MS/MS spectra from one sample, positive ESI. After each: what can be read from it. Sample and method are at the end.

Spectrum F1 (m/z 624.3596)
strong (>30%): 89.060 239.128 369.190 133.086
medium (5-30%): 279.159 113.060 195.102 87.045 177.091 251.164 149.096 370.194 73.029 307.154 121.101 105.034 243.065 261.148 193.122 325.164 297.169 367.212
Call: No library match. No formula scored well. Fragments with one fitting formula: 121.101 C9H13+, 113.060 C6H9O2+, 89.060 C4H9O2+, 87.045 C4H7O2+, 73.029 C3H5O2+. Possible markers: 89.060 (polyethylene glycol unit). Eluted at 410 s.

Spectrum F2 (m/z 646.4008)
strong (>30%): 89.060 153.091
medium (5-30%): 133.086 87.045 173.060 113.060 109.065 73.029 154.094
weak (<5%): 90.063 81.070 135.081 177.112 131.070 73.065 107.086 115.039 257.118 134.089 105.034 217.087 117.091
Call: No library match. No formula scored well. Fragments with one fitting formula: 113.060 C6H9O2+, 109.065 C7H9O+, 89.060 C4H9O2+, 87.045 C4H7O2+, 73.029 C3H5O2+. Possible markers: 89.060 (polyethylene glycol unit). Eluted at 410 s.

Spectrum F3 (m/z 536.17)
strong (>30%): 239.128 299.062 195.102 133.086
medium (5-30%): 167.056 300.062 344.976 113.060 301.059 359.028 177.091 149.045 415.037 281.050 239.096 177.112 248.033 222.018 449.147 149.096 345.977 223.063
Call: Reads as siloxane background ion. A better scan would help confirm this. Eluted at 411 s.

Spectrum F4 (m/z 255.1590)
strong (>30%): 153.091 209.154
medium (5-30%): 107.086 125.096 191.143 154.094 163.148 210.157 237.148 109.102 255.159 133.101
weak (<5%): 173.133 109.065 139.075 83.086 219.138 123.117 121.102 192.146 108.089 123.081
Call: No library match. No formula scored well. Fragments with one fitting formula: 109.102 C8H13+, 107.086 C8H11+. Eluted at 412 s.

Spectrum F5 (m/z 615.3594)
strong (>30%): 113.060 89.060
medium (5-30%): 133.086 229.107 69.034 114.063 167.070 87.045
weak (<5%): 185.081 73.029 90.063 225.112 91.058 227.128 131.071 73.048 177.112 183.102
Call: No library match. No formula scored well. Fragments with one fitting formula: 113.060 C6H9O2+, 89.060 C4H9O2+, 87.045 C4H7O2+, 69.034 C4H5O+. Possible markers: 89.060 (polyethylene glycol unit). Eluted at 412 s.

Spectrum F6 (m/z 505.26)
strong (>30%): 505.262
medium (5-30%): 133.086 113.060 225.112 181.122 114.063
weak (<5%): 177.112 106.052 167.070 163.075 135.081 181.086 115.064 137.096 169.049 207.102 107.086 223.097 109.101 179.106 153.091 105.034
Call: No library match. No formula scored well. Fragments with one fitting formula: 113.060 C6H9O2+, 109.101 C8H13+, 107.086 C8H11+. Eluted at 412 s.

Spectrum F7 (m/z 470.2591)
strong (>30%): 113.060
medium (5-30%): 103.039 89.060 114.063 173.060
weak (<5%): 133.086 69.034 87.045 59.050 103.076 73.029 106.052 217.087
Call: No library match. No formula scored well. Fragments with one fitting formula: 113.060 C6H9O2+, 103.039 C4H7O3+, 89.060 C4H9O2+. Eluted at 413 s.

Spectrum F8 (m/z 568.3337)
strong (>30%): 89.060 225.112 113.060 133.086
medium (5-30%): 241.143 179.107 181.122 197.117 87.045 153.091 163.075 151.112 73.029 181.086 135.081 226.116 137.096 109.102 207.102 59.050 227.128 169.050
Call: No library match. No formula scored well. Fragments with one fitting formula: 113.060 C6H9O2+, 109.102 C8H13+, 89.060 C4H9O2+, 87.045 C4H7O2+, 73.029 C3H5O2+, 59.050 C3H7O+. Possible markers: 89.060 (polyethylene glycol unit). Eluted at 413 s.

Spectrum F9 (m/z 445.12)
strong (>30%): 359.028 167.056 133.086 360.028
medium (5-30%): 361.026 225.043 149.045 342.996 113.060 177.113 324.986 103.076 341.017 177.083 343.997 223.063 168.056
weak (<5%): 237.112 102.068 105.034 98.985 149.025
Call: Reads as siloxane background ion. Eluted at 414 s.

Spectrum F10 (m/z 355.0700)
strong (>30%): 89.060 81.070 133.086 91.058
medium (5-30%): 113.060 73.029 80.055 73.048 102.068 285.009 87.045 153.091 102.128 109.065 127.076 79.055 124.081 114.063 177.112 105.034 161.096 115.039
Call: Reads as siloxane background ion. A better scan would help confirm this. Eluted at 414 s.

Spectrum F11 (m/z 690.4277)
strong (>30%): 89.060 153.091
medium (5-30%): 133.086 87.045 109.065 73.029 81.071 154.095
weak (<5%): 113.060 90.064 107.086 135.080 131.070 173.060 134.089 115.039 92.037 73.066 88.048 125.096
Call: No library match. No formula scored well. Fragments with one fitting formula: 109.065 C7H9O+, 89.060 C4H9O2+, 87.045 C4H7O2+, 81.071 C6H9+, 73.029 C3H5O2+. Possible markers: 89.060 (polyethylene glycol unit). Eluted at 415 s.

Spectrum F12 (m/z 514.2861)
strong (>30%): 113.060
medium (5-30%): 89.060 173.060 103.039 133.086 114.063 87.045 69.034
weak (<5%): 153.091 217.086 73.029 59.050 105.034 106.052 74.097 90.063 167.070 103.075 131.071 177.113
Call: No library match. No formula scored well. Fragments with one fitting formula: 113.060 C6H9O2+, 103.039 C4H7O3+, 89.060 C4H9O2+, 87.045 C4H7O2+, 69.034 C4H5O+. Possible markers: 89.060 (polyethylene glycol unit). Eluted at 415 s.

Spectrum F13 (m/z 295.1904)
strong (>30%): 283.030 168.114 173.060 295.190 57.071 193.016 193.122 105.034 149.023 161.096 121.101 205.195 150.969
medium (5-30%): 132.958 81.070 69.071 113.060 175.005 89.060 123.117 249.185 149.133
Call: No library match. No formula scored well. Fragments with one fitting formula: 149.133 C11H17+, 123.117 C9H15+, 121.101 C9H13+, 113.060 C6H9O2+, 89.060 C4H9O2+, 81.070 C6H9+, 69.071 C5H9+, 57.071 C4H9+. Possible markers: 89.060 (polyethylene glycol unit). Eluted at 415 s.

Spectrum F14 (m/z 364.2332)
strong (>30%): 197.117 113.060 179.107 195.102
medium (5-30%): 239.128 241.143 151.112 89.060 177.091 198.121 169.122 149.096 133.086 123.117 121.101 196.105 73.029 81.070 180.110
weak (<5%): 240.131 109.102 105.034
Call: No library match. No formula scored well. Fragments with one fitting formula: 123.117 C9H15+, 121.101 C9H13+, 113.060 C6H9O2+, 89.060 C4H9O2+, 81.070 C6H9+, 73.029 C3H5O2+. Possible markers: 89.060 (polyethylene glycol unit). Eluted at 416 s.

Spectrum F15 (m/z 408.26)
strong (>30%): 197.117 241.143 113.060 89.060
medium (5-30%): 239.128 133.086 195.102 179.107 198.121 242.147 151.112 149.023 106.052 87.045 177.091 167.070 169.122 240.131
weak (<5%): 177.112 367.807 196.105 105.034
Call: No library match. No formula scored well. Fragments with one fitting formula: 113.060 C6H9O2+, 89.060 C4H9O2+, 87.045 C4H7O2+. Possible markers: 89.060 (polyethylene glycol unit). Eluted at 416 s.

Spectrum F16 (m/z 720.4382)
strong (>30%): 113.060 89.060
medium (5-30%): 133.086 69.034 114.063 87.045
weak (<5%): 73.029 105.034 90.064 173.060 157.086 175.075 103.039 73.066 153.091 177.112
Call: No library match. No formula scored well. Fragments with one fitting formula: 113.060 C6H9O2+, 89.060 C4H9O2+, 87.045 C4H7O2+, 69.034 C4H5O+. Possible markers: 89.060 (polyethylene glycol unit). Eluted at 416 s.

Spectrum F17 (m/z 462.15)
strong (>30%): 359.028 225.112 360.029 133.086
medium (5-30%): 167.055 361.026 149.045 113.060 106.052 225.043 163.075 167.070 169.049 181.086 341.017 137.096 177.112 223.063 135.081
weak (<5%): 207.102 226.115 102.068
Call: Reads as siloxane background ion. Eluted at 416 s.

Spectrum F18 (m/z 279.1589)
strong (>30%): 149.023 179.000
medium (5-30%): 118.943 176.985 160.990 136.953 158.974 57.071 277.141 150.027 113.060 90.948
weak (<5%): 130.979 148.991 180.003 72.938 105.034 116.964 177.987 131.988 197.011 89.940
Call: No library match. No formula scored well. Fragments with one fitting formula: 113.060 C6H9O2+, 57.071 C4H9+. Eluted at 416 s.

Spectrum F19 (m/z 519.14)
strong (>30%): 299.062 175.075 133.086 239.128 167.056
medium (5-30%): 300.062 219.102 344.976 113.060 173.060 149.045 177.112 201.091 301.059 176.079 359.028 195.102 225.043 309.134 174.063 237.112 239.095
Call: Reads as metal adduct ion. A better scan would help confirm this. Eluted at 416 s.

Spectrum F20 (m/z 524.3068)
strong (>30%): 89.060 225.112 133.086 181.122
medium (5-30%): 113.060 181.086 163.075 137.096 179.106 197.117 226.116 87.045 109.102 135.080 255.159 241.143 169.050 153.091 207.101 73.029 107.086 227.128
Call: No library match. No formula scored well. Fragments with one fitting formula: 113.060 C6H9O2+, 109.102 C8H13+, 107.086 C8H11+, 89.060 C4H9O2+, 87.045 C4H7O2+, 73.029 C3H5O2+. Possible markers: 89.060 (polyethylene glycol unit). Eluted at 418 s.

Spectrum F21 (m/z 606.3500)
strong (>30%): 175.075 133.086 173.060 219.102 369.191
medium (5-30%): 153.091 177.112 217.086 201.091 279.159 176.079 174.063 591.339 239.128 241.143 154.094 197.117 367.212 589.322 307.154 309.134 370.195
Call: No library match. No formula scored well. Eluted at 418 s.

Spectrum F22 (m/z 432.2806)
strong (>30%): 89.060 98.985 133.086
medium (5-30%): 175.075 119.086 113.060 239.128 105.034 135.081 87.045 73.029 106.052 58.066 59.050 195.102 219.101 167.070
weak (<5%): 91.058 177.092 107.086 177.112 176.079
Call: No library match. No formula scored well. Fragments with one fitting formula: 119.086 C9H11+, 113.060 C6H9O2+, 89.060 C4H9O2+, 87.045 C4H7O2+, 73.029 C3H5O2+, 59.050 C3H7O+, 58.066 C3H8N+. Possible markers: 89.060 (polyethylene glycol unit). Eluted at 418 s.

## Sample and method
Organism: Theonella swinhoei
Mass spectrometer: Q Exactive
Preparation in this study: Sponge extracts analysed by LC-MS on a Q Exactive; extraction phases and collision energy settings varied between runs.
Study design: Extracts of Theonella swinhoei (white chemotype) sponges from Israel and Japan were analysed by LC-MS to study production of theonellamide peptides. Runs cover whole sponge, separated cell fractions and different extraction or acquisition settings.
Project: Theonella swinhoei (white chemotype)
Accession: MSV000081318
